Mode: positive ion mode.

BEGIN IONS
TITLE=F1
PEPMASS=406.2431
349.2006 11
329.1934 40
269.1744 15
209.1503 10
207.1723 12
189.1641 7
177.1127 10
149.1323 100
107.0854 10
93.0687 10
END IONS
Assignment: Best ion formula, uncertain: C19H36NO8+. This scan alone may not settle the call. Eluted at 316 s.
Peak formulas, by exact mass: 93.0687 C7H9+; 107.0854 C8H11+; 149.1323 C11H17+; 189.1641 C14H21+; 269.1744 C15H25O4+

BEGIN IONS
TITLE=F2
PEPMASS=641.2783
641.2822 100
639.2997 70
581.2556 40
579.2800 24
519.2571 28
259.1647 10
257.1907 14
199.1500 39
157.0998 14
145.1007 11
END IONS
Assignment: Losses from the precursor: C2H4O2 to 581.2556. Fragments with one fitting formula: 145.1007 C11H13+. No formula scored well. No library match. Eluted at 318 s.

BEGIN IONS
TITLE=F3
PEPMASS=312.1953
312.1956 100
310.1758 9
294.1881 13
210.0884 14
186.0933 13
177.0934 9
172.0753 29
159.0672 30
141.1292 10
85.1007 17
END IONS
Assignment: Likely formula C20H25NO2 ([M+H]+, ion C20H26NO2+). Eluted at 319 s.

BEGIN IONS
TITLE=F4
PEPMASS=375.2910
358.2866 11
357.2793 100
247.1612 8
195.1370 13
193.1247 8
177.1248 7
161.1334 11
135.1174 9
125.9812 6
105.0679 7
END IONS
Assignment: The ion is C24H39O3+. This scan alone may not settle the call. Eluted at 319 s.

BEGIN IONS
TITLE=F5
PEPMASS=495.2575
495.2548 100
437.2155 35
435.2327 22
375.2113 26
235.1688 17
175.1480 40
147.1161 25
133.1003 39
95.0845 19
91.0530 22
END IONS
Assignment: Best ion formula, uncertain: C24H40NaO9+. This scan alone may not settle the call. Eluted at 319 s.

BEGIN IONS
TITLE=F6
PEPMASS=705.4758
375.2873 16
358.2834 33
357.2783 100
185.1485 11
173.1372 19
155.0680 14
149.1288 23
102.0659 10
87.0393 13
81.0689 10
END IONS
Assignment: Fragments with one fitting formula: 102.0659 C3H8N3O+. No formula scored well. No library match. Eluted at 320 s.

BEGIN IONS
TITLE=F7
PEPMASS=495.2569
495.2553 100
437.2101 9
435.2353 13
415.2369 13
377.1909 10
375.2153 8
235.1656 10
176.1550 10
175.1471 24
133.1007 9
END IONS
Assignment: Best ion formula, uncertain: C24H40NaO9+. This scan alone may not settle the call. Eluted at 320 s.

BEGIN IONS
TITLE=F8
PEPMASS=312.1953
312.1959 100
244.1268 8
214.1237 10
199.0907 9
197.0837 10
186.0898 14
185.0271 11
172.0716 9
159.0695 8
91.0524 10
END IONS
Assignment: Best ion formula, uncertain: C20H26NO2+. Eluted at 321 s.

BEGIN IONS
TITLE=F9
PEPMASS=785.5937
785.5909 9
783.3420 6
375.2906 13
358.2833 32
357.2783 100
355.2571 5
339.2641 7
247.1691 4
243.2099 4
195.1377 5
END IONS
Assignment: The ion is C48H81O8+. This scan alone may not settle the call. Eluted at 322 s.
Peak formulas, by exact mass: 195.1377 C12H19O2+; 243.2099 C18H27+; 357.2783 C24H37O2+; 785.5909 C48H81O8+ precursor

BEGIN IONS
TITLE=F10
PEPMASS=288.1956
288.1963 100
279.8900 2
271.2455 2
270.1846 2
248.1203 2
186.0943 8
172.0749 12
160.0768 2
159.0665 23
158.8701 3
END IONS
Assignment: The ion is C18H26NO2+. This scan alone may not settle the call. Eluted at 324 s.
Peak formulas, by exact mass: 159.0665 C10H9NO+•; 172.0749 C11H10NO+; 270.1846 C18H24NO+ loss of H2O; 288.1963 C18H26NO2+ precursor

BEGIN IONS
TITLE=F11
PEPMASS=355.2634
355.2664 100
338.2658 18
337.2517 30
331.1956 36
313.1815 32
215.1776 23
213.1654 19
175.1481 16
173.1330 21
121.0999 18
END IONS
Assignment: Losses from the precursor: H2O to 337.2517. No formula scored well. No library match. Eluted at 325 s.

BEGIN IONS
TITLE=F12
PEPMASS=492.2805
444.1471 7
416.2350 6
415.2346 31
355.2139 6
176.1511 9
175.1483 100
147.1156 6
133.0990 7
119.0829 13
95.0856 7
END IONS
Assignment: Likely formula C23H38O10 ([M+NH4]+, ion C23H42NO10+). This scan alone may not settle the call. Eluted at 326 s.
Peak formulas, by exact mass: 95.0856 C7H11+; 147.1156 C11H15+; 175.1483 C13H19+

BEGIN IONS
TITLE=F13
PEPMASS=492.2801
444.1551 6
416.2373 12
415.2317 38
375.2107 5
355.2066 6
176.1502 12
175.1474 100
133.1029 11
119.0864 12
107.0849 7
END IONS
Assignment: Likely formula C23H38O10 ([M+NH4]+, ion C23H42NO10+). This scan alone may not settle the call. Eluted at 326 s.
Peak formulas, by exact mass: 107.0849 C8H11+; 175.1474 C13H19+; 415.2317 C21H35O8+ loss of C2H7NO2

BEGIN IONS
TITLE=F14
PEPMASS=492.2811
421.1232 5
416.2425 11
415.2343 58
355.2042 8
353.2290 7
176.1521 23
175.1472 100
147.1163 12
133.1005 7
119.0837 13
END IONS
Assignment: Likely formula C23H38O10 ([M+NH4]+, ion C23H42NO10+). This scan alone may not settle the call. Eluted at 327 s.
Peak formulas, by exact mass: 133.1005 C10H13+; 147.1163 C11H15+; 175.1472 C13H19+

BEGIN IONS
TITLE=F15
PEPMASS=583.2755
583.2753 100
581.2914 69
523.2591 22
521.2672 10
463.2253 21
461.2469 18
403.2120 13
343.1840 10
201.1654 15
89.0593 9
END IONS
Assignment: Best ion formula, uncertain: C29H43O12+. This scan alone may not settle the call. Eluted at 328 s.

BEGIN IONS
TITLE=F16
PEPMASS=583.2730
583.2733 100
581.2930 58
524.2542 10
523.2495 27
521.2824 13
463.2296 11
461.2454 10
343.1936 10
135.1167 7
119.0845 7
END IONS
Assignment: Best ion formula, uncertain: C27H44NaO12+. This scan alone may not settle the call. Eluted at 329 s.

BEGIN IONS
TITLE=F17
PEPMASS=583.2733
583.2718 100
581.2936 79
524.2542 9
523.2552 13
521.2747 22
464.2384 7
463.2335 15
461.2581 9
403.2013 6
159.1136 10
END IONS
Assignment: Best ion formula, uncertain: C27H44NaO12+. This scan alone may not settle the call. Eluted at 329 s.

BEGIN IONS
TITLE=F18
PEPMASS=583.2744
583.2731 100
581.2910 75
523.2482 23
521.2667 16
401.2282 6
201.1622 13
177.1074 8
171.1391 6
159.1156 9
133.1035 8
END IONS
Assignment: Best ion formula, uncertain: C27H44NaO12+. This scan alone may not settle the call. Eluted at 330 s.

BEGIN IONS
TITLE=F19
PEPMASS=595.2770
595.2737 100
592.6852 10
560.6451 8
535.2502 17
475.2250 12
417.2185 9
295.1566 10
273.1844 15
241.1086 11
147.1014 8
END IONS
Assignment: Best ion formula, uncertain: C30H43O12+. This scan alone may not settle the call. Eluted at 330 s.

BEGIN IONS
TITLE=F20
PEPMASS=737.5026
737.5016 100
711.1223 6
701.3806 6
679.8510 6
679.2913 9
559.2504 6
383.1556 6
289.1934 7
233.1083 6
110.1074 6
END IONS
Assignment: Best ion formula, uncertain: C36H74NaO13+. Another ion of the same compound would help confirm this. Eluted at 331 s.

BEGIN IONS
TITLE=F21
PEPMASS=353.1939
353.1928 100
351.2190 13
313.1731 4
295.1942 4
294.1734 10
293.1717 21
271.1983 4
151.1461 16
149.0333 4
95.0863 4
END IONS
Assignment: Best ion formula, uncertain: C17H30NaO6+. Eluted at 332 s.

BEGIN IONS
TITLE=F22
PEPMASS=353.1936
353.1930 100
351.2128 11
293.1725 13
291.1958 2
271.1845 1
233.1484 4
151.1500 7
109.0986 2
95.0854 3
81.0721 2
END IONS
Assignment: The ion is C17H30NaO6+. This scan alone may not settle the call. Eluted at 334 s.

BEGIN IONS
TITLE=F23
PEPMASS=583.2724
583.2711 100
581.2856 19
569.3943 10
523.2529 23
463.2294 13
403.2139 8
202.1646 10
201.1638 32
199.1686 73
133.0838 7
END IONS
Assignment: Best ion formula, uncertain: C27H44NaO12+. Eluted at 335 s.
Peak formulas, by exact mass: 199.1686 C12H23O2+; 201.1638 C15H21+; 523.2529 C27H39O10+ loss of H5NaO2; 583.2711 C27H44NaO12+ precursor

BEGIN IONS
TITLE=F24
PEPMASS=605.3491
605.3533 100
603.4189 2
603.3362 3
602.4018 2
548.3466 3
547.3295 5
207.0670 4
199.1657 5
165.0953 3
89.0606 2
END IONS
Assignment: No formula scored well. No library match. Eluted at 338 s.

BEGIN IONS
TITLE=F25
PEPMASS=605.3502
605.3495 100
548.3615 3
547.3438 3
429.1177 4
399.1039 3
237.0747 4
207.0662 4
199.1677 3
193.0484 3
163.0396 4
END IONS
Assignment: The ion is C28H54NaO12+. This scan alone may not settle the call. Eluted at 339 s.

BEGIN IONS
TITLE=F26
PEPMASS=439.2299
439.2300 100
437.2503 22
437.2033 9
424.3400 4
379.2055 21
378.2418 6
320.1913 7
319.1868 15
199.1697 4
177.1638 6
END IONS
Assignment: Best ion formula, uncertain: C21H36NaO8+. Eluted at 341 s.

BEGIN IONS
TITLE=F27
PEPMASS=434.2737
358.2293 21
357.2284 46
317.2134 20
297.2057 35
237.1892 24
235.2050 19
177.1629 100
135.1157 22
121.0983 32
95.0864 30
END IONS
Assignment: Best ion formula, uncertain: C21H40NO8+. This scan alone may not settle the call. Eluted at 341 s.

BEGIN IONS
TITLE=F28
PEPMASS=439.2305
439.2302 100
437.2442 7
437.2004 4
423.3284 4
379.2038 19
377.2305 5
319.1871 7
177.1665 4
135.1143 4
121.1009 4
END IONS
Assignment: Best ion formula, uncertain: C21H36NaO8+. Eluted at 341 s.

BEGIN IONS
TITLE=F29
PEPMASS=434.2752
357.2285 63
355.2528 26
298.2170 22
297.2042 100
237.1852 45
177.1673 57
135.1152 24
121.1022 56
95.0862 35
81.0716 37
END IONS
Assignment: The ion is C21H40NO8+. This scan alone may not settle the call. Eluted at 342 s.

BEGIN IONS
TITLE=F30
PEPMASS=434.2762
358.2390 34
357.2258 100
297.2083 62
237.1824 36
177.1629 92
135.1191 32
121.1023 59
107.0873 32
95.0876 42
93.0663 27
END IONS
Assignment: The ion is C21H40NO8+. This scan alone may not settle the call. Eluted at 342 s.

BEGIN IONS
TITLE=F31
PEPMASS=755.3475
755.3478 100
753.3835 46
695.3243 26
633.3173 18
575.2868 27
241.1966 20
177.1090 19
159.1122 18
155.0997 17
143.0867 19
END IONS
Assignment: Best ion formula, uncertain: C35H56NaO16+. Another ion of the same compound would help confirm this. Eluted at 343 s.

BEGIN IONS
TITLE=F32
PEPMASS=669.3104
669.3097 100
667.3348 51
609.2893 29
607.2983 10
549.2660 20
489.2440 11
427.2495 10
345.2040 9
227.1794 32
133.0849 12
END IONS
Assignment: Best ion formula, uncertain: C31H50NaO14+. Eluted at 343 s.
Peak formulas, by exact mass: 133.0849 C6H13O3+; 227.1794 C17H23+; 489.2440 C25H38NaO8+; 609.2893 C31H45O12+ loss of H5NaO2; 669.3097 C31H50NaO14+ precursor

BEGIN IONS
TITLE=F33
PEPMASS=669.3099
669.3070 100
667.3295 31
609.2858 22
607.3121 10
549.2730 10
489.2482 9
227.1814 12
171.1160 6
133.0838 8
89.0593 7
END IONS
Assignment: Best ion formula, uncertain: C31H50NaO14+. This scan alone may not settle the call. Eluted at 344 s.

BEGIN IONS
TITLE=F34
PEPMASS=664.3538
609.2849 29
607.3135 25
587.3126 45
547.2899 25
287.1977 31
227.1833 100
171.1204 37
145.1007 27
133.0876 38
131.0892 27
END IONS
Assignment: Best ion formula, uncertain: C31H54NO14+. Another ion of the same compound would help confirm this. Eluted at 344 s.

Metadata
Sample origin: Homo sapiens
Acquired on: maXis impact HD
Sample: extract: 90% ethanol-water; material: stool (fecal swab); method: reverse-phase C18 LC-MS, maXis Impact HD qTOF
Dataset: American Gut Phase 1 - Metabolomics
Tags: human, stool, fecal, metabolome
MassIVE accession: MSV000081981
